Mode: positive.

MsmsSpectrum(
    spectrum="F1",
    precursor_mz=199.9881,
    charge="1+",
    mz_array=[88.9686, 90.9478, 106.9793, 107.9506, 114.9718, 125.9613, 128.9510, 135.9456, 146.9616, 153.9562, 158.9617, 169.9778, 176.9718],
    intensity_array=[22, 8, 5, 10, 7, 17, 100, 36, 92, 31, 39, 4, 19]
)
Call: Reads as inorganic or metal-containing ion. It comes off at 0.5 min.

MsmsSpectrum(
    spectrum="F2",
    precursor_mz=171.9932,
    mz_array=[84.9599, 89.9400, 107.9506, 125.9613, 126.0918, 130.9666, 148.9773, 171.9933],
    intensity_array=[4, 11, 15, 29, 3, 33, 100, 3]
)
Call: Reads as inorganic or metal-containing ion. It comes off at 0.5 min.

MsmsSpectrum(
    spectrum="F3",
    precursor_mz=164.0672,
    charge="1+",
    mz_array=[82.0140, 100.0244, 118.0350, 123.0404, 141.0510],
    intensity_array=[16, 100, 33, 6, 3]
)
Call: Likely magnesium adduct ion: MgC6H10N3O+. It comes off at 0.6 min.

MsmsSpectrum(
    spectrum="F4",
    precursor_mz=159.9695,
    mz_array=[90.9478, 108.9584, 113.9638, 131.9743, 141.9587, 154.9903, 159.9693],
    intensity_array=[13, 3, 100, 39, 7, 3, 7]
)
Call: Reads as inorganic or metal-containing ion. It comes off at 0.6 min.

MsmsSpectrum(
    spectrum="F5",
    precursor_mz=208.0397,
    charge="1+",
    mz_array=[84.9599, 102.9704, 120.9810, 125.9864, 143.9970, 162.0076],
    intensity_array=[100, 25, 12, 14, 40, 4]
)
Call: Likely calcium adduct ion: CaC7H10N3O2+. It comes off at 0.6 min.

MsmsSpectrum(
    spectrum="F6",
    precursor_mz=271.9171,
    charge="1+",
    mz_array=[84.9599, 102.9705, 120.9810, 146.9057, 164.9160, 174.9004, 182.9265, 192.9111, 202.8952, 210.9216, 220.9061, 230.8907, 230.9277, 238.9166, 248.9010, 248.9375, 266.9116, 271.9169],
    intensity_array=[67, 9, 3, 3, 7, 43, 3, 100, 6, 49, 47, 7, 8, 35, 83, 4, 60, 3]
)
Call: Reads as inorganic or metal-containing ion. It comes off at 0.6 min.

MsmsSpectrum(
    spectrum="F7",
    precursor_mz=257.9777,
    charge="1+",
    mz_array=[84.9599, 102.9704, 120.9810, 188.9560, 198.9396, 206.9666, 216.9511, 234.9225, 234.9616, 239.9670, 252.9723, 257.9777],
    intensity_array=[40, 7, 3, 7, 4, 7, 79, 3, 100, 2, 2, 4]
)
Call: Reads as inorganic or metal-containing ion. It comes off at 0.6 min.

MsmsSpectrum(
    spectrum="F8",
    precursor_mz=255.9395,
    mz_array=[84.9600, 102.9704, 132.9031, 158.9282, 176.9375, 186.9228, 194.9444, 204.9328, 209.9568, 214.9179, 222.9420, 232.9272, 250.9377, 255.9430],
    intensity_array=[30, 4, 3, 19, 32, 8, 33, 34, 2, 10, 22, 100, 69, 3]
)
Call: Reads as inorganic or metal-containing ion. It comes off at 0.6 min.

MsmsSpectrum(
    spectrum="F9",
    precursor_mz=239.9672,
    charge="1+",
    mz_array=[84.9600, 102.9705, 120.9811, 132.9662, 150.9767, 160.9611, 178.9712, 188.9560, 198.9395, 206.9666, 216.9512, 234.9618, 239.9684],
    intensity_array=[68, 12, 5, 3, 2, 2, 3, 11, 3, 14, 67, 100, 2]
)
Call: Reads as inorganic or metal-containing ion. It comes off at 0.6 min.

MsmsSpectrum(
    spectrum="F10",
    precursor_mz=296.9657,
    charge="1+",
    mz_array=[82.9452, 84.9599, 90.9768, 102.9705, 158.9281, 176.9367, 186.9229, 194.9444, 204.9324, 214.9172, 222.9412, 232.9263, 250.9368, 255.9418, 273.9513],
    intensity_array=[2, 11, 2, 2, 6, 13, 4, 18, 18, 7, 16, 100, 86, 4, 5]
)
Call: Reads as inorganic or metal-containing ion. It comes off at 0.6 min.

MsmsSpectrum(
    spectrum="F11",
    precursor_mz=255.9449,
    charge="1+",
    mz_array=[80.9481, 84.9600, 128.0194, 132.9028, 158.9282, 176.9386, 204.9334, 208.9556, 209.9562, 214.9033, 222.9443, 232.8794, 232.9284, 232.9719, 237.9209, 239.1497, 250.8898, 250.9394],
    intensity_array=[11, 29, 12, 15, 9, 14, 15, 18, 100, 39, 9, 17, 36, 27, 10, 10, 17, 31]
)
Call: Reads as inorganic or metal-containing ion. It comes off at 0.6 min.

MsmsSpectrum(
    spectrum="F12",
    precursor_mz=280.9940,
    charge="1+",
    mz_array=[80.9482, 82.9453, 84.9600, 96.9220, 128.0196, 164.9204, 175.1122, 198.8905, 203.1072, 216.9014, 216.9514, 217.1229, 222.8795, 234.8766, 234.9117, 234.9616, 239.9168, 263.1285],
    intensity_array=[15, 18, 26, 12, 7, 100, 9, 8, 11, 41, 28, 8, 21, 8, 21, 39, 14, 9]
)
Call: Reads as inorganic or metal-containing ion. A better scan would help confirm this. It comes off at 0.6 min.

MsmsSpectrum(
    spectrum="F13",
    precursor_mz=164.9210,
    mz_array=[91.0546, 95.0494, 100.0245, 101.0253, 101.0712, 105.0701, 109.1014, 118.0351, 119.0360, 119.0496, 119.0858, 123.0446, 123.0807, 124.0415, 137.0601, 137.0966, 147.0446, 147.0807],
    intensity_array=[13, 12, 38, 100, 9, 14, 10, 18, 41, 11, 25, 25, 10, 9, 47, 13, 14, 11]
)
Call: Unassigned. It comes off at 0.7 min.

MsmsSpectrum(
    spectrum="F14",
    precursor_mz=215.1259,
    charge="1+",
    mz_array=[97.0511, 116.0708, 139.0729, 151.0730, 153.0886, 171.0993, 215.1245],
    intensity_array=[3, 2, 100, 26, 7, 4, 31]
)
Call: [M+H]+ of C7H14N6O2; a weak lead is 2-N,4-N-bis(methoxymethyl)-1,3,5-triazine-2,4,6-triamine, COCNc1nc(N)nc(NCOC)n1 or something close to it. It comes off at 0.7 min.
Candidates for C7H14N6O2 [M+H]+, with the chance of each: 2-N,2-N-bis(methoxymethyl)-1,3,5-triazine-2,4,6-triamine, COCN(COC)c1nc(N)nc(N)n1 (30%); 2-N,4-N-bis(methoxymethyl)-1,3,5-triazine-2,4,6-triamine, COCNc1nc(N)nc(NCOC)n1 (30%); something else (40%)

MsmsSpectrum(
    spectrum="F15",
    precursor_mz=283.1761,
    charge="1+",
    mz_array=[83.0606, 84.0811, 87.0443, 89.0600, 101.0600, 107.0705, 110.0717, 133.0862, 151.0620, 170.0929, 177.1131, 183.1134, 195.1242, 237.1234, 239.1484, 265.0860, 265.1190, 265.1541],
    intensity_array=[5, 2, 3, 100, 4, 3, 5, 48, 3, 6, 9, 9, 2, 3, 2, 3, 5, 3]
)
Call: Small ions: 170.0929 C7H12N3O2+, 89.0600 C4H9O2+, 83.0606 C4H7N2+. Candidate ion formulas, none certain: C13H23N4O3+, score 0.13; C12H27O7+, score 0.12. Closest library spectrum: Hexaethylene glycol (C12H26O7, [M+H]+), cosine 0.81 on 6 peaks; too weak to name it. It comes off at 0.7 min.

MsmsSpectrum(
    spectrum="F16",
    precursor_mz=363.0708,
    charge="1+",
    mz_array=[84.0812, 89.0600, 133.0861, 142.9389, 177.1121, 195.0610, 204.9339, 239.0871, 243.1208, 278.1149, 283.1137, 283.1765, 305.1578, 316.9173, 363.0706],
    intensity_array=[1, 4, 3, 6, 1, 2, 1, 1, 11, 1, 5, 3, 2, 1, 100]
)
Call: Losses from the precursor: SO3 to 283.1137. Small ions: 89.0600 C4H9O2+, 84.0812 C5H10N+. It comes off at 0.7 min.

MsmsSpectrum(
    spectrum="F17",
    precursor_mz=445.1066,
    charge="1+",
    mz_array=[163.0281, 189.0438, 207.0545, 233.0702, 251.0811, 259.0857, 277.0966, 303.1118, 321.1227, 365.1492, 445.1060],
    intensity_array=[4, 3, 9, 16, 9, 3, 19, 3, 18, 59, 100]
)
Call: Losses from the precursor: SO3 to 365.1492. Candidate ion formulas, none certain: C17H27NaO8PS+, score 0.09. It comes off at 0.7 min.

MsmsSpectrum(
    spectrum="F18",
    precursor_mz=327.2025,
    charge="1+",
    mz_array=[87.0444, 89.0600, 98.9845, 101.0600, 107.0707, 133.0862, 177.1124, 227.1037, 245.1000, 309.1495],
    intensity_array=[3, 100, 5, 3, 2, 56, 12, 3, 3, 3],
    label=["", "C4H9O2+", "", "", "", "", "C8H17O4+", "", "", ""]
)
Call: [M+H]+ of C14H30O8; probably heptaethylene glycol, OCCOCCOCCOCCOCCOCCOCCO or a near isomer. It comes off at 0.7 min.
Candidates for C14H30O8 [M+H]+, with the chance of each: heptaethylene glycol, OCCOCCOCCOCCOCCOCCOCCO (42%); something else (58%)

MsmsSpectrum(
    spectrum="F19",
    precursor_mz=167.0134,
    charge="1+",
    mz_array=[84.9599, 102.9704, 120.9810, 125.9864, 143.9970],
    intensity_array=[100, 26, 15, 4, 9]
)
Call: Reads as inorganic or metal-containing ion. It comes off at 0.7 min.

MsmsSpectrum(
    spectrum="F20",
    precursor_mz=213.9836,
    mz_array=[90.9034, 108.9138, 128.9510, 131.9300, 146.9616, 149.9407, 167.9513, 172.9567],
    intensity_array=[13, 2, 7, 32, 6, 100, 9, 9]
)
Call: Reads as inorganic or metal-containing ion. It comes off at 0.7 min.

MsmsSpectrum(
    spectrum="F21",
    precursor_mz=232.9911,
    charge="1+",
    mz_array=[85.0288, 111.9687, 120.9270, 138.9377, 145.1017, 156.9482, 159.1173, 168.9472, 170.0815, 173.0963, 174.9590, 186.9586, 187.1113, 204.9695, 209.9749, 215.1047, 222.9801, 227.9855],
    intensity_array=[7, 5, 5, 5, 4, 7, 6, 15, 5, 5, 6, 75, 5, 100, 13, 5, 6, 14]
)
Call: Reads as inorganic or metal-containing ion. It comes off at 0.7 min.

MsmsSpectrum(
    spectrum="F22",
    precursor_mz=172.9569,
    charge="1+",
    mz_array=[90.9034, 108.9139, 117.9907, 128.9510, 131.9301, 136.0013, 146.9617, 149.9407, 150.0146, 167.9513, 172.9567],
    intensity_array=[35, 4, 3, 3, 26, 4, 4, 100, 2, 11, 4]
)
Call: Reads as inorganic or metal-containing ion. It comes off at 0.7 min.

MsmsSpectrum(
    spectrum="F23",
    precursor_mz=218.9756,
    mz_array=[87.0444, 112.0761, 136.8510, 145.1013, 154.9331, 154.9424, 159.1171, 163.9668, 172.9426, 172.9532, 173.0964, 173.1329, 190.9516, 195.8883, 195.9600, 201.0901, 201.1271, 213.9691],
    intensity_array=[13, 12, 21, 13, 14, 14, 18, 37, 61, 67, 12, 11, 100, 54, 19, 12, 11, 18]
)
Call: Reads as inorganic or metal-containing ion. A better scan would help confirm this. It comes off at 0.8 min.

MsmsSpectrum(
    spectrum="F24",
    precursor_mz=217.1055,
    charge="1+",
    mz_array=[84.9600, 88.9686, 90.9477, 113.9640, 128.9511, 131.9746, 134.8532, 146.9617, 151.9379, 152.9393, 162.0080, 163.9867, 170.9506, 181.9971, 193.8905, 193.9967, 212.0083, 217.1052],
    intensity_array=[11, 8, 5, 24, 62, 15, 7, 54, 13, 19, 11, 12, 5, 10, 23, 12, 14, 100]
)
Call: No confident match or formula. It comes off at 0.8 min.

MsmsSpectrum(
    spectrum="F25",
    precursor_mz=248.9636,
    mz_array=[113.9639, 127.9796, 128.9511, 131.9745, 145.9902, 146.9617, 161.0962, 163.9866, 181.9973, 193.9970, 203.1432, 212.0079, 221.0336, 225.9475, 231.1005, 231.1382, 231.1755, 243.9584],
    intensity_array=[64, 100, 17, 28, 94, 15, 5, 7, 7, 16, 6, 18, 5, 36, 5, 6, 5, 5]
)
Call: Likely iron adduct ion: FeC5H9N2O4S+. It comes off at 0.8 min.

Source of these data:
Source given for the study: environmental samples
Acquired on: Q Exactive
Material: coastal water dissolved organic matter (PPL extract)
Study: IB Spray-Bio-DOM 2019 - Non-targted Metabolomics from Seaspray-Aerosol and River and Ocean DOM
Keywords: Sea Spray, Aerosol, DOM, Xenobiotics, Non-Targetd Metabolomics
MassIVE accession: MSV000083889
